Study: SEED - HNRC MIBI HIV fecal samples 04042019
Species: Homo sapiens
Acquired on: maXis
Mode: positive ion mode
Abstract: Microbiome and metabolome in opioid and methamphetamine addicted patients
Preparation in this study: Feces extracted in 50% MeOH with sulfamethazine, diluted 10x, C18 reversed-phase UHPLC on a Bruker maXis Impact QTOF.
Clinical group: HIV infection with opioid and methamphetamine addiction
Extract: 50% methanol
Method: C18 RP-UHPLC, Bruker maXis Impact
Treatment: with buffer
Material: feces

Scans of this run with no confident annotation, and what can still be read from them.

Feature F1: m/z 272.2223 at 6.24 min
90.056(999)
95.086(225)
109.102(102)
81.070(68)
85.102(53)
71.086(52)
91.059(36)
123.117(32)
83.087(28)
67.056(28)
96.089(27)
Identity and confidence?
[M+H]+ of C15H29NO3; probably 2-(dodecanoylamino)propanoic acid, CCCCCCCCCCCC(=O)NC(C)C(=O)O or a near isomer. Class: Carboxylic acids and derivatives.
Ranked candidates for C15H29NO3 [M+H]+: 2-(dodecanoylamino)propanoic acid, CCCCCCCCCCCC(=O)NC(C)C(=O)O (0.41); N-Dodecanoyl-N-methylglycine, CCCCCCCCCCCC(=O)N(C)CC(=O)O (0.17); not listed (0.42)

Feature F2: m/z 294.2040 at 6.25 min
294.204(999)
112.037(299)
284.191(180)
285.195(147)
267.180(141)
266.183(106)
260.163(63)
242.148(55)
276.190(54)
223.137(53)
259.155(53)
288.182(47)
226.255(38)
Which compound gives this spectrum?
[M+Na]+ of C15H29NO3; probably N-Dodecanoyl-N-methylglycine, CCCCCCCCCCCC(=O)N(C)CC(=O)O or a near isomer.

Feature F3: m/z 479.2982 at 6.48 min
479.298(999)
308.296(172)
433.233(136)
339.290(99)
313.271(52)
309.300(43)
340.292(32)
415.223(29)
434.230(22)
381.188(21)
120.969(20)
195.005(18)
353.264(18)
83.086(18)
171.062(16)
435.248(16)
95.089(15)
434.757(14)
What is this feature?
The ion is C25H44NaO7+. Another ion of the same compound would help confirm this.

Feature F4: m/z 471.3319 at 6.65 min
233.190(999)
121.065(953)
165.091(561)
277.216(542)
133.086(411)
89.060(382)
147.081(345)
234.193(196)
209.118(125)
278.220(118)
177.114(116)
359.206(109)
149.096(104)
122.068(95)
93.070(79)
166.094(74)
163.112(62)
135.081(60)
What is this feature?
[M+H]+ of C26H46O7; best candidate, uncertain: CC(C)(C)CC(C)(C)c1ccc(OCCOCCOCCOCCOCCOCCO)cc1. Class: Benzene and substituted derivatives.
Ranked candidates for C26H46O7 [M+H]+: CC(C)(C)CC(C)(C)c1ccc(OCCOCCOCCOCCOCCOCCO)cc1 (0.64); not listed (0.36)

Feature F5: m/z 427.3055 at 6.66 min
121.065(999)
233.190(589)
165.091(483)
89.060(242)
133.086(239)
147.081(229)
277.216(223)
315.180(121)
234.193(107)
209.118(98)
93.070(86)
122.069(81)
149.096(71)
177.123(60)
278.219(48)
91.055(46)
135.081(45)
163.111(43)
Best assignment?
[M+H]+ of C24H42O6, probably CC(C)(C)CC(C)(C)c1ccc(OCCOCCOCCOCCOCCO)cc1. Class: Benzene and substituted derivatives.
Ranked candidates for C24H42O6 [M+H]+: CC(C)(C)CC(C)(C)c1ccc(OCCOCCOCCOCCOCCO)cc1 (0.72); CCCCCC(C)(C)c1ccc(OCCOCCOCCOCCOCCO)cc1 (0.03); not listed (0.25)

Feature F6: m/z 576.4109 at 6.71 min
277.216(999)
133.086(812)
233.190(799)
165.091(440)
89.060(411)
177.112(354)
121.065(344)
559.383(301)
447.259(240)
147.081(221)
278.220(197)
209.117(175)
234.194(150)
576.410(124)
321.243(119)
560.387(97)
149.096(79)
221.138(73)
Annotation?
Mass differences fit NH3 to 559.383. [M+NH4]+ of C30H54O9; best candidate, uncertain: Anapoe-X-114, CC(C)(C)CC(C)(C)c1ccc(OCCOCCOCCOCCOCCOCCOCCOCCO)cc1. Class: Benzene and substituted derivatives.
Ranked candidates for C30H54O9 [M+NH4]+: Anapoe-X-114, CC(C)(C)CC(C)(C)c1ccc(OCCOCCOCCOCCOCCOCCOCCOCCO)cc1 (0.59); not listed (0.41)

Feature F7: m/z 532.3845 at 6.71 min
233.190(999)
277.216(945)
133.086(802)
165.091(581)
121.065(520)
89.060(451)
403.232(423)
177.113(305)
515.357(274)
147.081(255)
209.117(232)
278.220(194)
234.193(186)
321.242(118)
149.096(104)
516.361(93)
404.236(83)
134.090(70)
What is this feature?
Mass differences fit NH3 to 515.357. [M+NH4]+ of C28H50O8, probably CC(C)(C)CC(C)(C)c1ccc(OCCOCCOCCOCCOCCOCCOCCO)cc1. Class: Benzene and substituted derivatives.
Ranked candidates for C28H50O8 [M+NH4]+: CC(C)(C)CC(C)(C)c1ccc(OCCOCCOCCOCCOCCOCCOCCO)cc1 (0.76); not listed (0.24)

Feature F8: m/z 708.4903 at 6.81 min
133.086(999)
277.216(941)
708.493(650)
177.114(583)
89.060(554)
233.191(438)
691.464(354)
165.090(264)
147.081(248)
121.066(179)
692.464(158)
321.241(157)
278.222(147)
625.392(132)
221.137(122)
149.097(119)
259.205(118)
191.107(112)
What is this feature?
Mass differences fit NH3 to 691.464. [M+NH4]+ of C36H66O12; best candidate, uncertain: Octoxynol-11, CC(C)(C)CC(C)(C)c1ccc(OCCOCCOCCOCCOCCOCCOCCOCCOCCOCCOCCO)cc1.
Ranked candidates for C36H66O12 [M+NH4]+: Octoxynol-11, CC(C)(C)CC(C)(C)c1ccc(OCCOCCOCCOCCOCCOCCOCCOCCOCCOCCOCCO)cc1 (0.55); CCCCCCCCc1ccc(OCCOCCOCCOCCOCCOCCOCCOCCOCCOCCOCCO)cc1 (0.08); not listed (0.37)

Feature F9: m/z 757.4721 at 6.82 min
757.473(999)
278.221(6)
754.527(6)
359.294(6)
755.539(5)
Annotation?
C38H70NaO13+; most likely C38H70O13 as [M+Na]+. No structure assigned. Another ion of the same compound would help confirm this.

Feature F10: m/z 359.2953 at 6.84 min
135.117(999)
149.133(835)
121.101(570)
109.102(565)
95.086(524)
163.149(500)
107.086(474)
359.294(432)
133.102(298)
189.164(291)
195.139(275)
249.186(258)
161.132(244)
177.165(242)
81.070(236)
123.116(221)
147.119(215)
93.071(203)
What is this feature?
[M+H-H2O]+ of C24H40O3; best candidate, uncertain: Lithocholic acid, CC(CCC(=O)O)C1CCC2C3CCC4CC(O)CCC4(C)C3CCC12C. Class: Steroids and steroid derivatives.
Ranked candidates for C24H40O3 [M+H-H2O]+: Lithocholic acid, CC(CCC(=O)O)C1CCC2C3CCC4CC(O)CCC4(C)C3CCC12C (0.60); CC(CCC(=O)O)C1CCC2C3CCC4CCCC(O)C4(C)C3CCC12C (0.04); 7alpha-Hydroxy-5beta-cholan-24-oic Acid, CC(CCC(=O)O)C1CCC2C3C(O)CC4CCCCC4(C)C3CCC12C (0.03); not listed (0.33)

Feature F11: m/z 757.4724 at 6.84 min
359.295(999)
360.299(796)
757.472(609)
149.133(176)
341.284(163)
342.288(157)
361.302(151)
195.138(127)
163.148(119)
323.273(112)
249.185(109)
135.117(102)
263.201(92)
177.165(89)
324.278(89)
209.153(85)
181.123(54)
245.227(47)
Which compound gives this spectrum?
C38H70NaO13+; most likely C38H70O13 as [M+Na]+. No structure assigned. Another ion of the same compound would help confirm this.

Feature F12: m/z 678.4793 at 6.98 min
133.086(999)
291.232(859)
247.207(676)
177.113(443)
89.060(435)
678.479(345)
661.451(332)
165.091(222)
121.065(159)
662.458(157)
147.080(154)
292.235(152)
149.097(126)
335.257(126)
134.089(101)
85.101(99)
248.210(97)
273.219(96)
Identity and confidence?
[M+NH4]+ of C35H64O11; a weak lead is CCCCCCCCCc1ccc(OCCOCCOCCOCCOCCOCCOCCOCCOCCOCCO)cc1 or something close to it.
Ranked candidates for C35H64O11 [M+NH4]+: CCCCCCCCCc1ccc(OCCOCCOCCOCCOCCOCCOCCOCCOCCOCCO)cc1 (0.27); CCCCCCC(C)(C)c1ccc(OCCOCCOCCOCCOCCOCCOCCOCCOCCOCCO)cc1 (0.16); CC(C)CC(C)CC(C)c1ccc(OCCOCCOCCOCCOCCOCCOCCOCCOCCOCCO)cc1 (0.04); not listed (0.53)

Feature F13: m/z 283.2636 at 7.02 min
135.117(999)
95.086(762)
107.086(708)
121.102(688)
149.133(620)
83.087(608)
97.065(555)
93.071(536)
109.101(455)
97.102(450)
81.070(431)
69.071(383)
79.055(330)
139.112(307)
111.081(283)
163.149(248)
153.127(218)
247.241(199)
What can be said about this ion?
C18H35O2+; most likely C18H34O2 as [M+H]+. No structure assigned. Class: Fatty Acyls.

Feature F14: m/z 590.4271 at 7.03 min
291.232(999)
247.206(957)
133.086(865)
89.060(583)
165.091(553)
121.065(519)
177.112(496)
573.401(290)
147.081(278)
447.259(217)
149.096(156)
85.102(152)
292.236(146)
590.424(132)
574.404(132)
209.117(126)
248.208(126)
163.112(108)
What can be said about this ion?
Mass differences fit NH3 to 573.401. [M+NH4]+ of C31H56O9; a weak lead is CCCCCCCCCc1ccc(OCCOCCOCCOCCOCCOCCOCCOCCO)cc1 or something close to it. Class: Phenol ethers.
Ranked candidates for C31H56O9 [M+NH4]+: CCCCCCCCCc1ccc(OCCOCCOCCOCCOCCOCCOCCOCCO)cc1 (0.30); CCCCCCC(C)(C)c1ccc(OCCOCCOCCOCCOCCOCCOCCOCCO)cc1 (0.20); not listed (0.50)

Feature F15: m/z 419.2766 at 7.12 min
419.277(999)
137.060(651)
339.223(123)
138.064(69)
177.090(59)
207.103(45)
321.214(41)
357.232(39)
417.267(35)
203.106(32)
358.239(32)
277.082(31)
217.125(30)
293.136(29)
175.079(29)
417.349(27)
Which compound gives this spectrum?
C23H40NaO5+; most likely C23H40O5 as [M+Na]+. No structure assigned. Another ion of the same compound would help confirm this.

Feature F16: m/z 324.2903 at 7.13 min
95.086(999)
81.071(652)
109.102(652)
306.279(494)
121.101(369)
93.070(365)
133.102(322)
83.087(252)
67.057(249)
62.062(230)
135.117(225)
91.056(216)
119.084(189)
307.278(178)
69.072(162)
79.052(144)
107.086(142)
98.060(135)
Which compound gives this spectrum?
Mass differences fit H2O to 306.279. C20H38NO2+; most likely C20H37NO2 as [M+H]+. No structure assigned.

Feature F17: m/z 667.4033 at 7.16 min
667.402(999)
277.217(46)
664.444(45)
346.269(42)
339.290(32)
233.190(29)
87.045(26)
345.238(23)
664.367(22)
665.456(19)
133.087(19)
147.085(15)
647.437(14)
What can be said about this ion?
The ion is C34H60NaO11+. Another ion of the same compound would help confirm this.

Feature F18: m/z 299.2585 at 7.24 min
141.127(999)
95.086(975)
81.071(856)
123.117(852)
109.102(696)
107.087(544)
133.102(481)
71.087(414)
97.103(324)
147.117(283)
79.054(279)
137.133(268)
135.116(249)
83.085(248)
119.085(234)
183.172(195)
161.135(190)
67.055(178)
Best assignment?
[M+H]+ of C18H34O3; best candidate, uncertain: 10-Oxooctadecanoic acid, CCCCCCCCC(=O)CCCCCCCCC(=O)O. Class: Fatty Acyls.
Ranked candidates for C18H34O3 [M+H]+: 10-Oxooctadecanoic acid, CCCCCCCCC(=O)CCCCCCCCC(=O)O (0.65); not listed (0.35)

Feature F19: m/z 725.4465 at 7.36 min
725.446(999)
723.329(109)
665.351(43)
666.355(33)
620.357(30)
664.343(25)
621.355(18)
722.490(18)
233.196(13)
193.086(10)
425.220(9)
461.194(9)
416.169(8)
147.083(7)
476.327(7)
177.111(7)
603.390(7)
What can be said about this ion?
Ion formula probably C37H66NaO12+. Another ion of the same compound would help confirm this.

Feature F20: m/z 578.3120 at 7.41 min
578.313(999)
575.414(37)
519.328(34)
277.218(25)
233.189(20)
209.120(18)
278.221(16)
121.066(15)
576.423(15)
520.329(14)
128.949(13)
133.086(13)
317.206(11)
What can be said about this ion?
Ion formula probably C29H49NNaO7S+. Another ion of the same compound would help confirm this.

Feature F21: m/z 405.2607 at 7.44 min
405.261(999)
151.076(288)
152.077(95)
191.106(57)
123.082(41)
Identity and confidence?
Ion formula probably C22H38NaO5+. This scan alone may not settle the call.
Ranked candidates for C22H38O5 [M+Na]+: misoprostol, CCCCC(C)(O)CC=CC1C(O)CC(=O)C1CCCCCCC(=O)OC (0.17); 4-(12-hydroxyoctadec-9-enoxy)-4-oxobut-2-enoic acid, CCCCCCC(O)CC=CCCCCCCCCOC(=O)C=CC(=O)O (0.03); not listed (0.80)

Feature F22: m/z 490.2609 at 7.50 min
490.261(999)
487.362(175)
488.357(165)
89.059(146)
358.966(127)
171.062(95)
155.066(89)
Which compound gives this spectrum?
Ion formula probably C25H41NNaO5S+. Another ion of the same compound would help confirm this.

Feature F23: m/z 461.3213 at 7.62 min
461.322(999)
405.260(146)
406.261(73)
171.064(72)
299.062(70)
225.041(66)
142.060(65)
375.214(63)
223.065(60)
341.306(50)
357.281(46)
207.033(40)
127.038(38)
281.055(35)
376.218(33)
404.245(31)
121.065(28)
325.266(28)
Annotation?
Mass differences fit C4H8 to 405.260. By mass alone: 121.065 C8H9O+. No confident formula. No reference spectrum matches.

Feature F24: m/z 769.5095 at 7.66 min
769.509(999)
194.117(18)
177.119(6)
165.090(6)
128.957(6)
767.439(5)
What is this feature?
Ion formula probably C40H74NaO12+. Another ion of the same compound would help confirm this.

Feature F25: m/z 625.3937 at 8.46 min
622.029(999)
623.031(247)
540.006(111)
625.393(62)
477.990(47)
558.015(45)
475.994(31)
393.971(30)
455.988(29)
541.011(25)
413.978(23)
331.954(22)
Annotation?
Ion formula probably C32H58NaO10+. Another ion of the same compound would help confirm this. Much of the strong signal is not assigned to this ion.
